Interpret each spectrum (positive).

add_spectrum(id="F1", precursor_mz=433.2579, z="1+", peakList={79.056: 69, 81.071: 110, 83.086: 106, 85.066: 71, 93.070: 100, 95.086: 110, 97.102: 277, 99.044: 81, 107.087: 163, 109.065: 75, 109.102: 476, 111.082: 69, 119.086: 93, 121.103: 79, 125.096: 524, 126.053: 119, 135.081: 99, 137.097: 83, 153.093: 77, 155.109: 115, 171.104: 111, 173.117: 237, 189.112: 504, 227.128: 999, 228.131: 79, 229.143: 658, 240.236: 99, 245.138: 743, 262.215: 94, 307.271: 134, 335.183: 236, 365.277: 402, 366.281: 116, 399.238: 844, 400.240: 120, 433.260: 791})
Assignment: Low-mass fragments fit 173.117 C9H17O3+, 137.097 C9H13O+, 135.081 C9H11O+, 119.086 C9H11+, 109.102 C8H13+, 109.065 C7H9O+, 99.044 C5H7O2+, 97.102 C7H13+, 95.086 C7H11+, 93.070 C7H9+, 83.086 C6H11+, 81.071 C6H9+. Formula: undetermined. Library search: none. RT 4.3 min.

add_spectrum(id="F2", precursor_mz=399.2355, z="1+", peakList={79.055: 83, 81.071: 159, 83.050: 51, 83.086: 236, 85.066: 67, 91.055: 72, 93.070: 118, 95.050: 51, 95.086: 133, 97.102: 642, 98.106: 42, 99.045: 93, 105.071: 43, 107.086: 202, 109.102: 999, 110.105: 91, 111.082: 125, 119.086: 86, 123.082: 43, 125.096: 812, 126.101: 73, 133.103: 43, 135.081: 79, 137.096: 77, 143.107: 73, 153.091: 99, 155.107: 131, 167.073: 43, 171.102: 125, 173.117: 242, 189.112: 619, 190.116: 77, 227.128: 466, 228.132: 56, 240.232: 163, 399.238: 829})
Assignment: Likely formula C21H34O7 ([M+H]+, ion C21H35O7+). (p = 0.72). RT 4.3 min.
Fragment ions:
- 399.238 = precursor
- 227.128 = C12H19O4+
- 189.112 = C9H17O4+
- 173.117 = C9H17O3+
- 171.102 = C9H15O3+
- 155.107 = C9H15O2+
- 153.091 = C9H13O2+
- 143.107 = C8H15O2+
- 137.096 = C9H13O+
- 135.081 = C9H11O+
- 119.086 = C9H11+
- 109.102 = C8H13+
- 107.086 = C8H11+
- 99.045 = C5H7O2+
- 97.102 = C7H13+
- 95.086 = C7H11+
- 95.050 = C6H7O+
- 93.070 = C7H9+
- 91.055 = C7H7+
- 83.086 = C6H11+
- 83.050 = C5H7O+
- 81.071 = C6H9+
- 79.055 = C6H7+

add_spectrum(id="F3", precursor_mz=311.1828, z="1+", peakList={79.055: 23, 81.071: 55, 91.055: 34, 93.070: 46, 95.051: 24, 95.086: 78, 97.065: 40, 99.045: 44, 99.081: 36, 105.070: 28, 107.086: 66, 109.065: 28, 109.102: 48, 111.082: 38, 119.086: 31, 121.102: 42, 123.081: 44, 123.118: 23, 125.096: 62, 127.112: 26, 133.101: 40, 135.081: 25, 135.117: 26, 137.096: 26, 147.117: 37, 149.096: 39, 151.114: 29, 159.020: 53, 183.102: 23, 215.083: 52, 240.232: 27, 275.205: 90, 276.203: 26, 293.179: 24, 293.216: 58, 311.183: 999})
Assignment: Low-mass fragments fit 147.117 C11H15+, 135.117 C10H15+, 133.101 C10H13+, 127.112 C8H15O+, 121.102 C9H13+, 119.086 C9H11+, 109.102 C8H13+, 109.065 C7H9O+, 107.086 C8H11+, 105.070 C8H9+, 99.081 C6H11O+, 99.045 C5H7O2+, 97.065 C6H9O+, 95.086 C7H11+, 93.070 C7H9+, 91.055 C7H7+, 81.071 C6H9+, 79.055 C6H7+. Often a marker: 91.055 (benzyl or tropylium); isomers are possible. Formula: undetermined. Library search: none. RT 4.3 min.

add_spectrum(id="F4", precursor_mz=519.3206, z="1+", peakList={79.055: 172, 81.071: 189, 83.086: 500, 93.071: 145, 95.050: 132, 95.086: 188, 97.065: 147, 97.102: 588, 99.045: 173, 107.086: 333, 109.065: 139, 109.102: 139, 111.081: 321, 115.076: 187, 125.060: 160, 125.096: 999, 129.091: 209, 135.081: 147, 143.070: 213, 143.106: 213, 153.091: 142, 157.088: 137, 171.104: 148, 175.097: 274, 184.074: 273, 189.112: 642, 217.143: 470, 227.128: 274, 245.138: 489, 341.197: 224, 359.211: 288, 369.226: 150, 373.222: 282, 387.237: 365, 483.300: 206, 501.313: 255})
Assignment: Precursor loses H2O to 501.313, 2 H2O to 483.300. Low-mass fragments fit 135.081 C9H11O+, 129.091 C7H13O2+, 125.060 C7H9O2+, 115.076 C6H11O2+, 111.081 C7H11O+, 109.102 C8H13+, 109.065 C7H9O+, 107.086 C8H11+, 99.045 C5H7O2+, 97.102 C7H13+, 97.065 C6H9O+, 95.086 C7H11+, 95.050 C6H7O+, 93.071 C7H9+, 83.086 C6H11+, 81.071 C6H9+, 79.055 C6H7+. Formula candidates: C24H47N4O6S+ 0.26. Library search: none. RT 4.3 min.

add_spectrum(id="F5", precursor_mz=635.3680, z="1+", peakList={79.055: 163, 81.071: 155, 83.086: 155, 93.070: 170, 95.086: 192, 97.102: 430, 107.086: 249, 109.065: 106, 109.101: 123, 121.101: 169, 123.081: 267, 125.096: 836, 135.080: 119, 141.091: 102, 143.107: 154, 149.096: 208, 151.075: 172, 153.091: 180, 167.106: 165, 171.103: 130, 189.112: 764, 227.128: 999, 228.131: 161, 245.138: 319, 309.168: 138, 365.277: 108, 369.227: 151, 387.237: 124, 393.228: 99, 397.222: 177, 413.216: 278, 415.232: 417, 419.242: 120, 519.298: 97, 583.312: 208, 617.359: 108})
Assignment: Precursor loses H2O to 617.359. Low-mass fragments fit 143.107 C8H15O2+, 141.091 C8H13O2+, 121.101 C9H13+, 109.101 C8H13+, 109.065 C7H9O+, 107.086 C8H11+, 97.102 C7H13+, 95.086 C7H11+, 93.070 C7H9+, 83.086 C6H11+, 81.071 C6H9+, 79.055 C6H7+. Formula: undetermined. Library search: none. RT 4.3 min.

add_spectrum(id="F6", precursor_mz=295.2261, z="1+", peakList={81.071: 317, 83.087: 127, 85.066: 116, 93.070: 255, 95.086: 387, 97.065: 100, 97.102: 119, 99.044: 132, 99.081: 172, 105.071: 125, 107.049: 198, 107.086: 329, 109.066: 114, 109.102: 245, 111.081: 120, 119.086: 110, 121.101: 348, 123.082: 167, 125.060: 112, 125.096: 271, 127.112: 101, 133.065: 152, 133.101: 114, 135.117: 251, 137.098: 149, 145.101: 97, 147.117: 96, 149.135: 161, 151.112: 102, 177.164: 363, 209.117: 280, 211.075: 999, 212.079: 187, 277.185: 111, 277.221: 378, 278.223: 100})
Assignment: Likely formula C18H30O3 ([M+H]+, ion C18H31O3+). (p = 0.97). RT 4.4 min.
Fragment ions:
- 209.117 = C12H17O3+ loss of C6H14
- 177.164 = C13H21+
- 151.112 = C10H15O+
- 147.117 = C11H15+
- 145.101 = C11H13+
- 135.117 = C10H15+
- 133.101 = C10H13+
- 133.065 = C9H9O+
- 127.112 = C8H15O+
- 125.060 = C7H9O2+
- 121.101 = C9H13+
- 119.086 = C9H11+
- 111.081 = C7H11O+
- 109.102 = C8H13+
- 107.086 = C8H11+
- 107.049 = C7H7O+
- 99.081 = C6H11O+
- 99.044 = C5H7O2+
- 97.102 = C7H13+
- 97.065 = C6H9O+
- 95.086 = C7H11+
- 93.070 = C7H9+
- 81.071 = C6H9+

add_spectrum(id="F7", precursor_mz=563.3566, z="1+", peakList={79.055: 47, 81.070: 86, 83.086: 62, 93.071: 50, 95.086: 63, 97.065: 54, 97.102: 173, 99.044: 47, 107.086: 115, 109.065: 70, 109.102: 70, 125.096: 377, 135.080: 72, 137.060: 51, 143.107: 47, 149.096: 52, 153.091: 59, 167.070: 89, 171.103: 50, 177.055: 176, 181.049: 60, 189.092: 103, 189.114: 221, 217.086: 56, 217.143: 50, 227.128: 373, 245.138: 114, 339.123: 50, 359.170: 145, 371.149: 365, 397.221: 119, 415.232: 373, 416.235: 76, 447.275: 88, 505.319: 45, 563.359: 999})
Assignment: Low-mass fragments fit 149.096 C10H13O+, 143.107 C8H15O2+, 135.080 C9H11O+, 109.102 C8H13+, 109.065 C7H9O+, 107.086 C8H11+, 99.044 C5H7O2+, 97.102 C7H13+, 97.065 C6H9O+, 95.086 C7H11+, 93.071 C7H9+, 83.086 C6H11+, 81.070 C6H9+, 79.055 C6H7+. Formula: undetermined. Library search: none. RT 4.4 min.

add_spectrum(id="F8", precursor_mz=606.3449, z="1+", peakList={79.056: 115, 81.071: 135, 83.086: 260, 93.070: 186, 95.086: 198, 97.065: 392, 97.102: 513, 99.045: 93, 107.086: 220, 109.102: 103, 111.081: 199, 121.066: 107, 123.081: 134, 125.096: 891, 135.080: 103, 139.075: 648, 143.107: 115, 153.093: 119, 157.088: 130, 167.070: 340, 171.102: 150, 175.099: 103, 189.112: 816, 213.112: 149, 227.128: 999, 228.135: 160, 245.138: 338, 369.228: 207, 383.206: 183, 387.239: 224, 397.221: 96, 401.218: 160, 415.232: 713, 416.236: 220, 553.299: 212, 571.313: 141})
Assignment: Low-mass fragments fit 171.102 C9H15O3+, 111.081 C7H11O+, 109.102 C8H13+, 107.086 C8H11+, 99.045 C5H7O2+, 97.102 C7H13+, 97.065 C6H9O+, 95.086 C7H11+, 93.070 C7H9+, 83.086 C6H11+. Formula: undetermined. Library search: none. RT 4.4 min.

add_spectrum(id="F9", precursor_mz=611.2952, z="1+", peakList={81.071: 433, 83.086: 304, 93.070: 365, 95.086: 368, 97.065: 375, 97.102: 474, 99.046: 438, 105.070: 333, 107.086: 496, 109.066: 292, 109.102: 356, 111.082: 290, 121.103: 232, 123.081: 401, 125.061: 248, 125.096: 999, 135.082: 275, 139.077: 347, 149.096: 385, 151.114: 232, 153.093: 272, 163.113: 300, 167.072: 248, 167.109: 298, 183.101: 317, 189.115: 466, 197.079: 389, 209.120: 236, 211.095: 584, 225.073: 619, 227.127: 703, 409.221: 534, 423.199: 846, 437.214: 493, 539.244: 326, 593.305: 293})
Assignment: Low-mass fragments fit 163.113 C11H15O+, 109.102 C8H13+, 107.086 C8H11+, 105.070 C8H9+, 97.102 C7H13+, 97.065 C6H9O+, 95.086 C7H11+, 93.070 C7H9+, 83.086 C6H11+, 81.071 C6H9+. Formula: undetermined. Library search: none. RT 4.4 min.

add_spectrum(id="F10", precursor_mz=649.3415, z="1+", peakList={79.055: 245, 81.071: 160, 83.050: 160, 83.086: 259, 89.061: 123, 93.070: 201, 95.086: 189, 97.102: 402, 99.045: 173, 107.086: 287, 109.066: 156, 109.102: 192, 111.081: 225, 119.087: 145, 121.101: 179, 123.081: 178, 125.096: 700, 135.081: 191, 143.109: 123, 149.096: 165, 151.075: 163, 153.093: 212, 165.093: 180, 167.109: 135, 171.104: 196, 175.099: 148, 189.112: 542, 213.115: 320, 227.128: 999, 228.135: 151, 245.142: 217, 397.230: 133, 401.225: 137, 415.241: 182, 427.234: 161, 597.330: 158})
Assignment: Low-mass fragments fit 149.096 C10H13O+, 135.081 C9H11O+, 121.101 C9H13+, 111.081 C7H11O+, 109.102 C8H13+, 107.086 C8H11+, 99.045 C5H7O2+, 97.102 C7H13+, 95.086 C7H11+, 93.070 C7H9+, 83.086 C6H11+, 83.050 C5H7O+, 79.055 C6H7+. Formula: undetermined. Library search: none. RT 4.4 min.

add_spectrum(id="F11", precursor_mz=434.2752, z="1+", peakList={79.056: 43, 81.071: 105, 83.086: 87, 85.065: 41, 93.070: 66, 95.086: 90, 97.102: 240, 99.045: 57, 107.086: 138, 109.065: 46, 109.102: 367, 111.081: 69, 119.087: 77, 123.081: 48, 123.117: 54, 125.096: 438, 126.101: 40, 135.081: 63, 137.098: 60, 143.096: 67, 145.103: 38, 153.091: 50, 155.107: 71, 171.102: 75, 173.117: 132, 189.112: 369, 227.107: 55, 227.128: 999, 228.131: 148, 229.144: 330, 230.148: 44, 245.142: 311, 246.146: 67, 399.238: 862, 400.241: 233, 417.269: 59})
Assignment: Likely formula C21H36O8 ([M+NH4]+, ion C21H40NO8+). (p = 0.99). RT 4.4 min.
Fragment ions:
- 399.238 = C21H35O7+ loss of H2O + NH3
- 229.144 = C12H21O4+
- 227.128 = C12H19O4+
- 227.107 = C15H15O2+
- 189.112 = C9H17O4+
- 173.117 = C9H17O3+
- 171.102 = C9H15O3+
- 155.107 = C9H15O2+
- 153.091 = C9H13O2+
- 135.081 = C9H11O+
- 123.117 = C9H15+
- 111.081 = C7H11O+
- 109.102 = C8H13+
- 109.065 = C7H9O+
- 107.086 = C8H11+
- 99.045 = C5H7O2+
- 97.102 = C7H13+
- 95.086 = C7H11+
- 93.070 = C7H9+
- 85.065 = C5H9O+
- 83.086 = C6H11+
- 81.071 = C6H9+

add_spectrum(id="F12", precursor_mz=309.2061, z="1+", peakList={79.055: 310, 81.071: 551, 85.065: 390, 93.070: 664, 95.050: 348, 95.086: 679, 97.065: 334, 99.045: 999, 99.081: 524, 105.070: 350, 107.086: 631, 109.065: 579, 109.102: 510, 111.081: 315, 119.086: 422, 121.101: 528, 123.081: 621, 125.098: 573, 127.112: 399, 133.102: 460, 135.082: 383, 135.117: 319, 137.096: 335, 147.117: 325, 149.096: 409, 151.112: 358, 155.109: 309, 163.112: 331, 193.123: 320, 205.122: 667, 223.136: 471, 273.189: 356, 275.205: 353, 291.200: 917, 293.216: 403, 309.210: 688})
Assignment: Low-mass fragments fit 147.117 C11H15+, 137.096 C9H13O+, 135.117 C10H15+, 133.102 C10H13+, 127.112 C8H15O+, 121.101 C9H13+, 119.086 C9H11+, 111.081 C7H11O+, 109.102 C8H13+, 109.065 C7H9O+, 107.086 C8H11+, 105.070 C8H9+, 99.081 C6H11O+, 99.045 C5H7O2+, 97.065 C6H9O+, 95.086 C7H11+, 95.050 C6H7O+, 93.070 C7H9+, 85.065 C5H9O+, 81.071 C6H9+, 79.055 C6H7+. Formula: undetermined. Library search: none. RT 4.4 min.

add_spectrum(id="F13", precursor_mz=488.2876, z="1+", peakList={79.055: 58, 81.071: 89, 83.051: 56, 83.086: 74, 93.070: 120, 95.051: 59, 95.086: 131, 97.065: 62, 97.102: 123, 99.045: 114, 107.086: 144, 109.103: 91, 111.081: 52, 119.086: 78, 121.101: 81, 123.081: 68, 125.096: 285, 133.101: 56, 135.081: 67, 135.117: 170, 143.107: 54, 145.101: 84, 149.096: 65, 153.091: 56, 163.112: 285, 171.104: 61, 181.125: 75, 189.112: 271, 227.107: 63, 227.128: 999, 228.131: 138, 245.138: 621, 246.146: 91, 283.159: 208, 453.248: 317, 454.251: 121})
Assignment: Low-mass fragments fit 149.096 C10H13O+, 145.101 C11H13+, 143.107 C8H15O2+, 135.117 C10H15+, 135.081 C9H11O+, 133.101 C10H13+, 121.101 C9H13+, 119.086 C9H11+, 111.081 C7H11O+, 107.086 C8H11+, 99.045 C5H7O2+, 97.102 C7H13+, 97.065 C6H9O+, 95.086 C7H11+, 93.070 C7H9+, 83.086 C6H11+, 81.071 C6H9+, 79.055 C6H7+. Formula candidates: C24H42NO9+ 0.14. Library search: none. RT 4.4 min.

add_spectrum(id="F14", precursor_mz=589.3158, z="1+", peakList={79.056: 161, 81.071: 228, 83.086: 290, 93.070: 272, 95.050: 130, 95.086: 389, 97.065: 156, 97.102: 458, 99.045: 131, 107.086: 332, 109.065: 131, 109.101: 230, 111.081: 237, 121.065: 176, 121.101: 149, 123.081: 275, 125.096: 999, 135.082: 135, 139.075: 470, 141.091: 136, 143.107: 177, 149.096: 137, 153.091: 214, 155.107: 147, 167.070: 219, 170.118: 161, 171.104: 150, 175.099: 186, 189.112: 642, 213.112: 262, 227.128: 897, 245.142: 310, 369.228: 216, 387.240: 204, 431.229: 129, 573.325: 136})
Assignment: Low-mass fragments fit 170.118 C9H16NO2+, 155.107 C9H15O2+, 149.096 C10H13O+, 141.091 C8H13O2+, 121.101 C9H13+, 121.065 C8H9O+, 111.081 C7H11O+, 109.101 C8H13+, 109.065 C7H9O+, 107.086 C8H11+, 99.045 C5H7O2+, 97.102 C7H13+, 97.065 C6H9O+, 95.086 C7H11+, 95.050 C6H7O+, 93.070 C7H9+, 83.086 C6H11+, 81.071 C6H9+. Formula: undetermined. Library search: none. RT 4.4 min.

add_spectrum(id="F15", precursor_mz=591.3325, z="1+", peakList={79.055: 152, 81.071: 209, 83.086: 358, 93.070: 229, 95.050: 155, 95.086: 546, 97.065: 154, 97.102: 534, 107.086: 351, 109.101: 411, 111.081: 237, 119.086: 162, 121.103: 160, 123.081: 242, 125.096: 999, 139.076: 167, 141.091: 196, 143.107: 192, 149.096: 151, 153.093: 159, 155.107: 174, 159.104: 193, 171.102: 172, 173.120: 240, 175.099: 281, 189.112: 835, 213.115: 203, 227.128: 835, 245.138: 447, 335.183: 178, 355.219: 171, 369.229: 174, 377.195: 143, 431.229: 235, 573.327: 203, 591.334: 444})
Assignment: Low-mass fragments fit 171.102 C9H15O3+, 155.107 C9H15O2+, 149.096 C10H13O+, 143.107 C8H15O2+, 141.091 C8H13O2+, 119.086 C9H11+, 111.081 C7H11O+, 109.101 C8H13+, 107.086 C8H11+, 97.102 C7H13+, 97.065 C6H9O+, 95.086 C7H11+, 95.050 C6H7O+, 93.070 C7H9+, 83.086 C6H11+, 79.055 C6H7+. Formula: undetermined. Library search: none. RT 4.4 min.

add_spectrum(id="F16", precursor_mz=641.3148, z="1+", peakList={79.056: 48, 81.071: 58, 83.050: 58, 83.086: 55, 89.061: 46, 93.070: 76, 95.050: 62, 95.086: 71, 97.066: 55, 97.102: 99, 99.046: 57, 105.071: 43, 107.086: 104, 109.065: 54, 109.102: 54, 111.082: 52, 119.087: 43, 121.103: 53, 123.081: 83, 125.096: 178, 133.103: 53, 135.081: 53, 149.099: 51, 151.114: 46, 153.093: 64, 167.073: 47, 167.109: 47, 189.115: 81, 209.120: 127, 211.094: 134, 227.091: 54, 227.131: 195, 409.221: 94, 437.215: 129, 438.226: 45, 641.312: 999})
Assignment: Ion formula probably C30H50NaO13+. This ion alone may not settle the call. RT 4.4 min.

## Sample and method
Study organism: Homo sapiens
Acquired on: Q Exactive
Preparation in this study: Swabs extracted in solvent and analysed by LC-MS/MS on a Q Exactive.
Run details: area: button; material: car surface swab
Dataset: MS Group 3 through 3
Accession: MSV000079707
